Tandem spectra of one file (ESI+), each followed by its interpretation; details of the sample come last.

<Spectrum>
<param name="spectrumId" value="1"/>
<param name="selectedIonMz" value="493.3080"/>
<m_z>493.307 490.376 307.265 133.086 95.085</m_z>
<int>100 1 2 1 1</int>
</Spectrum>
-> Best ion formula, uncertain: C30H41N2O4+. A better scan would help confirm this. Observed at 7.9 min.

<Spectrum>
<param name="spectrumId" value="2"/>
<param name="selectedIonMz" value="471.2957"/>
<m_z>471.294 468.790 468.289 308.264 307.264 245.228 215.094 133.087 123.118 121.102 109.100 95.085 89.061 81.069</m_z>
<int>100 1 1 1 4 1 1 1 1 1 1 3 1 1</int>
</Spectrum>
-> Best ion formula, uncertain: C25H43O8+. Observed at 7.9 min.

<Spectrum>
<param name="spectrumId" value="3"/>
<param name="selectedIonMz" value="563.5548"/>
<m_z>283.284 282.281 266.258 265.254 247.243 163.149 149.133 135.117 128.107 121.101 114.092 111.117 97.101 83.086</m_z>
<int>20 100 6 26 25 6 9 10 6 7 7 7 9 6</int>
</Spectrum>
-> The ion at 282.281 would be the monomer if this is a proton-bound dimer. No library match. No confident formula. Small ions: 135.117 C10H15+, 128.107 C7H14NO+, 121.101 C9H13+, 114.092 C6H12NO+, 111.117 C8H15+, 97.101 C7H13+, 83.086 C6H11+. Observed at 7.9 min.

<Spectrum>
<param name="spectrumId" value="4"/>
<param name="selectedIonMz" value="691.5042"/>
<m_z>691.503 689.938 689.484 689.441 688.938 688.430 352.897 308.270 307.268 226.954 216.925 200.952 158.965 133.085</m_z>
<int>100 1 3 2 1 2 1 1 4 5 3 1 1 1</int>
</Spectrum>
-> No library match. No confident formula. Small ions: 133.085 C6H13O3+. Often a marker: 133.085 (polyethylene glycol unit); isomers are possible. Observed at 8.4 min.

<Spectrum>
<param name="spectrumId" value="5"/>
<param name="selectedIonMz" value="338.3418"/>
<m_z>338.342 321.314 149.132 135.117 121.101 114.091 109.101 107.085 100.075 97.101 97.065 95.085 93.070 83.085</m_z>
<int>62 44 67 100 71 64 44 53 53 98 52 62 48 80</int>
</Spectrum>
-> Likely formula C22H43NO ([M+H]+, ion C22H44NO+). Likely class: Fatty Acyls. (p = 0.97). Observed at 9.2 min.
Fragment ions: 338.342 precursor | 321.314 C22H41O+ (NH3 lost) | 149.132 C11H17+ | 135.117 C10H15+ | 121.101 C9H13+ | 114.091 C6H12NO+ | 109.101 C8H13+ | 107.085 C8H11+ | 100.075 C5H10NO+ | 97.101 C7H13+ | 97.065 C6H9O+ | 95.085 C7H11+ | 93.070 C7H9+ | 83.085 C6H11+

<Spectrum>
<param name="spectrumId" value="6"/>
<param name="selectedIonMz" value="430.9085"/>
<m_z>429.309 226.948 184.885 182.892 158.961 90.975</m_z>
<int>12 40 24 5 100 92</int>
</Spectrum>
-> Reads as inorganic or metal-containing ion. (p = 0.80). Observed at 9.8 min.

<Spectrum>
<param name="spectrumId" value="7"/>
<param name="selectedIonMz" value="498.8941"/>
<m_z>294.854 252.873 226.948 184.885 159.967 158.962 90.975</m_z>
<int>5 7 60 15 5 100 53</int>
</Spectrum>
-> Reads as inorganic or metal-containing ion. (p = 0.80). Observed at 9.8 min.

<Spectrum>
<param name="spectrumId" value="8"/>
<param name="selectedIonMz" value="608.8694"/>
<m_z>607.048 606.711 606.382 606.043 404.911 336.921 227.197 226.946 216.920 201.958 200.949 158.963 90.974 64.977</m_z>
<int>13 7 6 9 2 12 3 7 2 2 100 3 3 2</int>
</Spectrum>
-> Reads as inorganic or metal-containing ion. (p = 0.80). Observed at 9.9 min.

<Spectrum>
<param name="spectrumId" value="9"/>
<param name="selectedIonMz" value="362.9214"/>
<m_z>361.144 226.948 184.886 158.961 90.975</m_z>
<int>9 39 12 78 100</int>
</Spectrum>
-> Reads as inorganic or metal-containing ion. (p = 0.80). Observed at 9.9 min.

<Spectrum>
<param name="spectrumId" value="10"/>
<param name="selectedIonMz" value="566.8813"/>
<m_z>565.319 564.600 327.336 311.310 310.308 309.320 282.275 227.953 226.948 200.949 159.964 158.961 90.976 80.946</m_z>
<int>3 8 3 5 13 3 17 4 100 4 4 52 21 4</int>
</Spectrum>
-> Reads as inorganic or metal-containing ion. (p = 0.80). Observed at 10.0 min.

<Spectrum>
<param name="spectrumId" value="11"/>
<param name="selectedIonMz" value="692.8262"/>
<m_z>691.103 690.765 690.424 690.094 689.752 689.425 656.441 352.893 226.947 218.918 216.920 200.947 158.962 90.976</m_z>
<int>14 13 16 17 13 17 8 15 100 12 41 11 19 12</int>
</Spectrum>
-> Reads as inorganic or metal-containing ion. (p = 0.80). Observed at 10.1 min.

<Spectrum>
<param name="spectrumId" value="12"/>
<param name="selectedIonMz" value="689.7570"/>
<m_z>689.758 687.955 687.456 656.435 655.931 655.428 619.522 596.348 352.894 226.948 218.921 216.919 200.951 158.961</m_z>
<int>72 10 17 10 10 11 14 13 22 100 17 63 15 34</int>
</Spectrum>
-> Reads as inorganic or metal-containing ion. (p = 0.80). Observed at 10.1 min.

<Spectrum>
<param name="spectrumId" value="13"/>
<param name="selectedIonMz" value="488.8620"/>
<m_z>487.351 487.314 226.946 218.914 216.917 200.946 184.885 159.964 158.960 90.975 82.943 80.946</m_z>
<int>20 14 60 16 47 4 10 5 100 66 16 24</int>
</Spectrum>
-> Reads as inorganic or metal-containing ion. (p = 0.80). Observed at 10.2 min.

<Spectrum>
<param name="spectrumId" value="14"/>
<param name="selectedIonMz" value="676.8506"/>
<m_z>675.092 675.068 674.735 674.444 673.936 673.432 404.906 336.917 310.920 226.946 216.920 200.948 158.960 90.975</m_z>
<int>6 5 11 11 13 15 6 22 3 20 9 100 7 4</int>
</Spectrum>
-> Reads as inorganic or metal-containing ion. (p = 0.80). Observed at 10.2 min.

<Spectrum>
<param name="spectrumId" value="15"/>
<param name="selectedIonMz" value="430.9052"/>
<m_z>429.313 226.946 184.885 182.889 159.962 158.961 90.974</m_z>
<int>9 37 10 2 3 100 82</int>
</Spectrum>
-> Reads as inorganic or metal-containing ion. (p = 0.80). Observed at 10.3 min.

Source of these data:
Source given for the study: Marine Sediment
MS platform: impact
Study design: Marine reef sediment samples were extracted with methanol and profiled by untargeted LC-MS/MS for a molecular networking survey. No experimental treatment groups are defined; samples are environmental sediments with solvent blanks and standard mixes.
Extract: 50% methanol
Material: marine reef sediment
Method: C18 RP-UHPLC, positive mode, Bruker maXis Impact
Title: SEED Sediment Samples Dec 2018
Accession: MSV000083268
